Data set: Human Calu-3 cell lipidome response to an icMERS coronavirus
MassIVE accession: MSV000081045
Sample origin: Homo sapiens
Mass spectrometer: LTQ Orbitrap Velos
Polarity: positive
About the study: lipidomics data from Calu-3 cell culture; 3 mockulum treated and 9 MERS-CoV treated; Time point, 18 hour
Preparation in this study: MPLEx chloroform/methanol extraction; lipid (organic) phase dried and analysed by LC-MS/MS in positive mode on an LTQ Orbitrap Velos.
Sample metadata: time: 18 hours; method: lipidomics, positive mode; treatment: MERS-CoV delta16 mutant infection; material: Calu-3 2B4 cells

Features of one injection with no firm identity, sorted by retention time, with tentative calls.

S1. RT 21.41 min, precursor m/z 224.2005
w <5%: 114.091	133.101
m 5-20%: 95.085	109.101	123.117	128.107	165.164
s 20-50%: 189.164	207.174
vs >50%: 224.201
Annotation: Tentatively the lipid FA 14:2 amide (C14H25NO, [M+H]+). Estimated probability 0.75.
Assigned peaks: 224.201: C14H26NO+ precursor | 207.174: C14H23O+ (loss of NH3) | 189.164: C14H21+ (loss of H2O + NH3) | 165.164: C12H21+ (loss of C2H5NO) | 128.107: C7H14NO+ (loss of C7H12) | 123.117: C9H15+ (loss of C5H11NO) | 114.091: C6H12NO+ (loss of C8H14) | 109.101: C8H13+ (loss of C6H13NO) | 95.085: C7H11+ (loss of C7H15NO)

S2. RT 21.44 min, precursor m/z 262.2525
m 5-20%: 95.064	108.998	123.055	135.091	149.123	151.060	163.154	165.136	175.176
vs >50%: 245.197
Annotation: Ion formula probably C18H32N+. This scan alone may not settle the call. Much of the strong signal is not assigned to this ion.

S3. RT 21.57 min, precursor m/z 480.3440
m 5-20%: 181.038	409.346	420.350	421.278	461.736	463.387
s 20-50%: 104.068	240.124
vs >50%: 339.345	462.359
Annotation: The ion is C24H51NO6P+. This scan alone may not settle the call.

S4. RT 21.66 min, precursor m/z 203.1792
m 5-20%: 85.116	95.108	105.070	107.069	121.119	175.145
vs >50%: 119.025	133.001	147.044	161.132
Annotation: The ion is C15H23+. This scan alone may not settle the call. Much of the strong signal is not assigned to this ion.

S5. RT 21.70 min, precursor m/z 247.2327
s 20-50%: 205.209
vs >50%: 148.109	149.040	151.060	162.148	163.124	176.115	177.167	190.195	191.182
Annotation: Not annotated.

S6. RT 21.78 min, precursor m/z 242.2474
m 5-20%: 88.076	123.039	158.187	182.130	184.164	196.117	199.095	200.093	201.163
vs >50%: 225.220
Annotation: Ion formula probably C15H32NO+.

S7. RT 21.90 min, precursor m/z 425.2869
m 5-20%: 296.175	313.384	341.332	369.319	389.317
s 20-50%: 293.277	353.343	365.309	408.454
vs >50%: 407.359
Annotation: Ion formula probably C22H42NaO6+. This ion alone may not settle the call.

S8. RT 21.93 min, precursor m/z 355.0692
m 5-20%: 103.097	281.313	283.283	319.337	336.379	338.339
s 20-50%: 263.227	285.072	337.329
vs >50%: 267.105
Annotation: Likely siloxane background ion. This scan alone may not settle the call. Estimated probability 0.93.

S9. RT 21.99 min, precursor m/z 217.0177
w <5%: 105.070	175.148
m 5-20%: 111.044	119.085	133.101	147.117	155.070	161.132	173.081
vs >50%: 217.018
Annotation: Small ions: 111.044 C6H7O2+.

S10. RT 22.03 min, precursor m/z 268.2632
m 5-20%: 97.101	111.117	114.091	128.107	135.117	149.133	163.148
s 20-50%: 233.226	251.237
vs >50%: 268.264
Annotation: Tentatively the lipid FA 17:1 amide (C17H33NO, [M+H]+). Estimated probability 0.64.
Assigned peaks: 268.264: C17H34NO+ precursor | 251.237: C17H31O+ (loss of NH3) | 233.226: C17H29+ (loss of H2O + NH3) | 135.117: C10H15+ (loss of C7H19NO) | 128.107: C7H14NO+ (loss of C10H20) | 114.091: C6H12NO+ (loss of C11H22) | 111.117: C8H15+ (loss of C9H19NO) | 97.101: C7H13+ (loss of C10H21NO)

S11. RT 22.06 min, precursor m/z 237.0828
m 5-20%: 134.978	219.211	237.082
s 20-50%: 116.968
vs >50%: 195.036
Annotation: Reads as calcium adduct ion (CaC8H21O3S+). Estimated probability 0.93.

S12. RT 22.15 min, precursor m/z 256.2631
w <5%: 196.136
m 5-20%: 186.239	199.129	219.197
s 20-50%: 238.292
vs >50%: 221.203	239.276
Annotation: Ion formula probably C16H34NO+. Much of the strong signal is not assigned to this ion.

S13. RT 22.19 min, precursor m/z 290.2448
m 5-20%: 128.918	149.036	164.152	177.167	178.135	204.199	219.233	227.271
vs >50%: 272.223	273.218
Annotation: The ion is C17H33NNaO+. This ion alone may not settle the call. Much of the strong signal is not assigned to this ion.

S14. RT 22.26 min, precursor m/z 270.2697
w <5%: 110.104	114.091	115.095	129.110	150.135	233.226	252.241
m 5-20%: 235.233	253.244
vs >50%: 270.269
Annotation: Mass differences fit NH3 to 253.244, H2O + NH3 to 235.233.

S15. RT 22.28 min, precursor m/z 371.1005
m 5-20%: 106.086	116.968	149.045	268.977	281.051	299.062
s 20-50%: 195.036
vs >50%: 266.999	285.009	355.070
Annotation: Likely siloxane background ion. Estimated probability 0.95.

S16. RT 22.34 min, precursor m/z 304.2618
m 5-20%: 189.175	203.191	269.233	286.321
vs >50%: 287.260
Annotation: Ion formula probably C20H34NO+. This scan alone may not settle the call. Estimated probability 0.71.
Assigned peaks: 287.260: C20H33N+•

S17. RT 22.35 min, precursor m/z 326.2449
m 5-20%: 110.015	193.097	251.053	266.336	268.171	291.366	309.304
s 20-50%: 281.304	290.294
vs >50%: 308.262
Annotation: The ion is C20H33NNaO+. This ion alone may not settle the call. Much of the strong signal is not assigned to this ion.

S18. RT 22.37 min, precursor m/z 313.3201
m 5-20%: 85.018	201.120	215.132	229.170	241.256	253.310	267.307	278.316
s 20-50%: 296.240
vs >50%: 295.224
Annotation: Ion formula probably C19H41N2O+. This scan alone may not settle the call. Much of the strong signal is not assigned to this ion.

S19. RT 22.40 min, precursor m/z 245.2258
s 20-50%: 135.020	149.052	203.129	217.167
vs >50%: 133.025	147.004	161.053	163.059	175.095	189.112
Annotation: Not annotated.

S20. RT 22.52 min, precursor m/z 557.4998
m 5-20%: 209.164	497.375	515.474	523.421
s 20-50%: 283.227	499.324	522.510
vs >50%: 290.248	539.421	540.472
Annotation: Ion formula probably C34H66N2NaO2+. This ion alone may not settle the call.

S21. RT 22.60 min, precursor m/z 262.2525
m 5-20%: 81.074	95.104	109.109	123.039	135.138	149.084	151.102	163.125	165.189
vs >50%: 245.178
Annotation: The ion is C18H32N+. This scan alone may not settle the call. Much of the strong signal is not assigned to this ion.

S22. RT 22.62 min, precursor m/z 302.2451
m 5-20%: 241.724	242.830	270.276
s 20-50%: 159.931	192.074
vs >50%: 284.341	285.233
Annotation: The ion is C18H33NNaO+. This ion alone may not settle the call. Much of the strong signal is not assigned to this ion.

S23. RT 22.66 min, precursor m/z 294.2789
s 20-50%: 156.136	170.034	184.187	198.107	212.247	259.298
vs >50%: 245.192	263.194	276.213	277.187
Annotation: The ion is C19H36NO+. This scan alone may not settle the call. Much of the strong signal is not assigned to this ion.

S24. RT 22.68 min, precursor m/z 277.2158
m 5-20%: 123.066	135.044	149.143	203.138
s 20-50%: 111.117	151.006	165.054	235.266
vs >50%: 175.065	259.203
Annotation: The ion is C18H29O2+. This scan alone may not settle the call. Much of the strong signal is not assigned to this ion.

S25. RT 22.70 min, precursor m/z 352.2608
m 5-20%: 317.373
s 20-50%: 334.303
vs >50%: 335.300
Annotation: The ion is C22H35NNaO+. This ion alone may not settle the call. Much of the strong signal is not assigned to this ion.

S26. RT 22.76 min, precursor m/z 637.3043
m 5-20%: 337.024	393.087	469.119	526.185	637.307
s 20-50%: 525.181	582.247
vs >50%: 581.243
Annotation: Ion formula probably C33H51O8P2+. Estimated probability 0.58.
Structure candidates for C33H50O8P2 [M+H]+, most likely first: CC(C)(C)c1ccc(OP2(=O)OCC3(CO2)COP(=O)(Oc2ccc(C(C)(C)C)cc2C(C)(C)C)OC3)c(C(C)(C)C)c1: 29% | none of these: 71%
Assigned peaks: 637.307: C33H51O8P2+ precursor | 581.243: C29H43O8P2+ (loss of C4H8) | 525.181: C25H35O8P2+ (loss of C8H16) | 469.119: C21H27O8P2+ (loss of C12H24) | 393.087: C15H23O8P2+ | 337.024: C11H15O8P2+

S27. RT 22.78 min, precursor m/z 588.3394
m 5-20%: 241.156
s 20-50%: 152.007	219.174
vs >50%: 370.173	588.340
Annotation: [M+Na]+ of C33H47N3O5, probably CC(C)(C)c1cc(Cn2c(=O)[nH]c(=O)n(Cc3cc(C(C)(C)C)c(O)c(C(C)(C)C)c3)c2=O)cc(C(C)(C)C)c1O. Likely class: Benzene and substituted derivatives. Estimated probability 0.75.
Structure candidates for C33H47N3O5 [M+Na]+, most likely first: CC(C)(C)c1cc(Cn2c(=O)[nH]c(=O)n(Cc3cc(C(C)(C)C)c(O)c(C(C)(C)C)c3)c2=O)cc(C(C)(C)C)c1O: 75% | none of these: 25%
Assigned peaks: 588.340: C33H47N3NaO5+ precursor | 370.173: C18H25N3NaO4+ | 241.156: C15H22NaO+ | 219.174: C15H23O+ (*Cc1cc(C(C)(C)C)c(O)c(C(C)(C)C)c1) | 152.007: C3H3N3NaO3+

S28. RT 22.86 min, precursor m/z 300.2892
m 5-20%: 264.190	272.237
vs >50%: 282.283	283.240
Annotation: The ion is C18H38NO2+. Much of the strong signal is not assigned to this ion.

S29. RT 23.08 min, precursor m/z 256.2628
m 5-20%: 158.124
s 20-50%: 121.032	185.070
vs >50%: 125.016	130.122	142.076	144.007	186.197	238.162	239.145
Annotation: Ion formula probably C16H34NO+. This scan alone may not settle the call.

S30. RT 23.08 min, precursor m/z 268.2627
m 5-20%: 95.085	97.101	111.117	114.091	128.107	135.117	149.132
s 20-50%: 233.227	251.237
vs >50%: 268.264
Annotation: Probably FA 17:1 amide, C17H33NO, as [M+H]+. Estimated probability 0.81.
Assigned peaks: 268.264: C17H34NO+ precursor | 251.237: C17H31O+ (loss of NH3) | 233.227: C17H29+ (loss of H2O + NH3) | 135.117: C10H15+ (loss of C7H19NO) | 128.107: C7H14NO+ (loss of C10H20) | 114.091: C6H12NO+ (loss of C11H22) | 111.117: C8H15+ (loss of C9H19NO) | 97.101: C7H13+ (loss of C10H21NO) | 95.085: C7H11+ (loss of C10H23NO)

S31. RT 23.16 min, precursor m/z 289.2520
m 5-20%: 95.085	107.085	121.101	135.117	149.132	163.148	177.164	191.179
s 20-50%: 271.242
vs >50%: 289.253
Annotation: C20H33O+; most likely C20H34O2 as [M+H-H2O]+. No structure assigned. Likely class: Fatty Acyls. Estimated probability 0.82.
Assigned peaks: 289.253: C20H33O+ precursor | 271.242: C20H31+ (loss of H2O) | 191.179: C14H23+ (loss of C6H10O) | 177.164: C13H21+ (loss of C7H12O) | 163.148: C12H19+ (loss of C8H14O) | 149.132: C11H17+ (loss of C9H16O) | 135.117: C10H15+ (loss of C10H18O) | 121.101: C9H13+ (loss of C11H20O) | 107.085: C8H11+ (loss of C12H22O) | 95.085: C7H11+ (loss of C13H22O)

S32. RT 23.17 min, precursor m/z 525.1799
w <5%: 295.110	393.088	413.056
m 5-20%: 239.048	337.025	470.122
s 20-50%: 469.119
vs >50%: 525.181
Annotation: C25H35O8P2+; most likely C25H34O8P2 as [M+H]+. No structure assigned. Estimated probability 0.75.
Structure candidates for C25H34O8P2 [M+H]+, most likely first: CC(C)(C)c1ccc(OP2(=O)OCC3(CO2)COP(=O)(Oc2ccc(C(C)(C)C)cc2)OC3)cc1 (in silico): 12% | CC(C)(C)c1ccccc1OP1(=O)OCC2(CO1)COP(=O)(Oc1ccccc1C(C)(C)C)OC2 (in silico): 5% | none of these: 83%
Assigned peaks: 525.181: C25H35O8P2+ precursor | 469.119: C21H27O8P2+ (loss of C4H8) | 413.056: C17H19O8P2+ (loss of C8H16) | 337.025: C11H15O8P2+ (loss of C14H20) | 295.110: C15H20O4P+ | 239.048: C11H12O4P+

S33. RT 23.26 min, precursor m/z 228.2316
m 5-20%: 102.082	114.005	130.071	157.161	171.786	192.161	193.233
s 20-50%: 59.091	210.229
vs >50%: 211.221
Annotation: Ion formula probably C14H30NO+. This scan alone may not settle the call. Much of the strong signal is not assigned to this ion.

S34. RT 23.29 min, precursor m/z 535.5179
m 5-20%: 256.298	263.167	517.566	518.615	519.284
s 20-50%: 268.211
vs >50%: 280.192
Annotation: Ion formula probably C34H67N2O2+. This ion alone may not settle the call.
